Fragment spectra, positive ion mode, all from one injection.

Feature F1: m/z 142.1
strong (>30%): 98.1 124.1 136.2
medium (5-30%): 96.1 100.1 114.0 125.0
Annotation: Best ion formula, uncertain: C6H12N3O+. A better scan would help confirm this. It comes off at 14.5 min. CE 35.

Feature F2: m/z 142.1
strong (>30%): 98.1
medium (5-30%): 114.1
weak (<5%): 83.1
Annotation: Best ion formula, uncertain: C6H12N3O+. A better scan would help confirm this. It comes off at 14.6 min. CE 35.

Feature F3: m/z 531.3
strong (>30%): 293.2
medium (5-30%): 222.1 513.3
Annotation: Tentatively Kukoamine A, O=C(CCc1ccc(O)c(O)c1)NCCCNCCCCNCCCNC(=O)CCc1ccc(O)c(O)c1 (C28H42N4O6, [M+H]+). A better scan would help confirm this. It comes off at 14.6 min. CE 35.
Structure candidates for C28H42N4O6 [M+H]+, most likely first: Kukoamine A, O=C(CCc1ccc(O)c(O)c1)NCCCNCCCCNCCCNC(=O)CCc1ccc(O)c(O)c1 (52%) | Kukoamine B, NCCCN(CCCCNCCCNC(=O)CCc1ccc(O)c(O)c1)C(=O)CCc1ccc(O)c(O)c1 (4%) | Kukoamine C, NCCCN(CCCCN(CCCN)C(=O)CCc1ccc(O)c(O)c1)C(=O)CCc1ccc(O)c(O)c1 (3%) | none of these (41%)

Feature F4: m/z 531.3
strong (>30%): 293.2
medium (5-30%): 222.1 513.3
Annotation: Tentatively Kukoamine A, O=C(CCc1ccc(O)c(O)c1)NCCCNCCCCNCCCNC(=O)CCc1ccc(O)c(O)c1 (C28H42N4O6, [M+H]+). A better scan would help confirm this. It comes off at 14.6 min. CE 35.
Structure candidates for C28H42N4O6 [M+H]+, most likely first: Kukoamine A, O=C(CCc1ccc(O)c(O)c1)NCCCNCCCCNCCCNC(=O)CCc1ccc(O)c(O)c1 (52%) | Kukoamine B, NCCCN(CCCCNCCCNC(=O)CCc1ccc(O)c(O)c1)C(=O)CCc1ccc(O)c(O)c1 (4%) | Kukoamine C, NCCCN(CCCCN(CCCN)C(=O)CCc1ccc(O)c(O)c1)C(=O)CCc1ccc(O)c(O)c1 (3%) | none of these (41%)

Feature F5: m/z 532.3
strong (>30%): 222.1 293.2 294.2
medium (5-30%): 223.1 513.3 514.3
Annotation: [M+H]+ of C28H42N4O6; a weak lead is Kukoamine A, O=C(CCc1ccc(O)c(O)c1)NCCCNCCCCNCCCNC(=O)CCc1ccc(O)c(O)c1 or something close to it. The selected precursor is its M+1 isotope peak. It comes off at 14.5 min. CE 35.

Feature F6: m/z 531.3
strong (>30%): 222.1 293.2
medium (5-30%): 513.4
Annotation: Tentatively Kukoamine A, O=C(CCc1ccc(O)c(O)c1)NCCCNCCCCNCCCNC(=O)CCc1ccc(O)c(O)c1 (C28H42N4O6, [M+H]+). A better scan would help confirm this. It comes off at 14.5 min. CE 35.
Structure candidates for C28H42N4O6 [M+H]+, most likely first: Kukoamine A, O=C(CCc1ccc(O)c(O)c1)NCCCNCCCCNCCCNC(=O)CCc1ccc(O)c(O)c1 (52%) | Kukoamine B, NCCCN(CCCCNCCCNC(=O)CCc1ccc(O)c(O)c1)C(=O)CCc1ccc(O)c(O)c1 (4%) | Kukoamine C, NCCCN(CCCCN(CCCN)C(=O)CCc1ccc(O)c(O)c1)C(=O)CCc1ccc(O)c(O)c1 (3%) | none of these (41%)

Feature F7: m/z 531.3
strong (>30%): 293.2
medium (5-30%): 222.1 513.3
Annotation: [M+H]+ of C28H42N4O6; a weak lead is Kukoamine A, O=C(CCc1ccc(O)c(O)c1)NCCCNCCCCNCCCNC(=O)CCc1ccc(O)c(O)c1 or something close to it. It comes off at 14.5 min. CE 35.
Structure candidates for C28H42N4O6 [M+H]+, most likely first: Kukoamine A, O=C(CCc1ccc(O)c(O)c1)NCCCNCCCCNCCCNC(=O)CCc1ccc(O)c(O)c1 (32%) | Kukoamine B, NCCCN(CCCCNCCCNC(=O)CCc1ccc(O)c(O)c1)C(=O)CCc1ccc(O)c(O)c1 (5%) | none of these (63%)

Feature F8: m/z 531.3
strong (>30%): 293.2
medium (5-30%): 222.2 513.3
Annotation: Tentatively Kukoamine A, O=C(CCc1ccc(O)c(O)c1)NCCCNCCCCNCCCNC(=O)CCc1ccc(O)c(O)c1 (C28H42N4O6, [M+H]+). A better scan would help confirm this. It comes off at 14.6 min. CE 35.
Structure candidates for C28H42N4O6 [M+H]+, most likely first: Kukoamine A, O=C(CCc1ccc(O)c(O)c1)NCCCNCCCCNCCCNC(=O)CCc1ccc(O)c(O)c1 (52%) | Kukoamine B, NCCCN(CCCCNCCCNC(=O)CCc1ccc(O)c(O)c1)C(=O)CCc1ccc(O)c(O)c1 (4%) | Kukoamine C, NCCCN(CCCCN(CCCN)C(=O)CCc1ccc(O)c(O)c1)C(=O)CCc1ccc(O)c(O)c1 (3%) | none of these (41%)

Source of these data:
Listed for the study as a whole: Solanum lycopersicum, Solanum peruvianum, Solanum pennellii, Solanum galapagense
Acquired on: LTQ-FT (Thermo Fisher Scientific)
This injection: organism: Solanum galapagense; cultivar: LA1408; tissue: fruit
Title: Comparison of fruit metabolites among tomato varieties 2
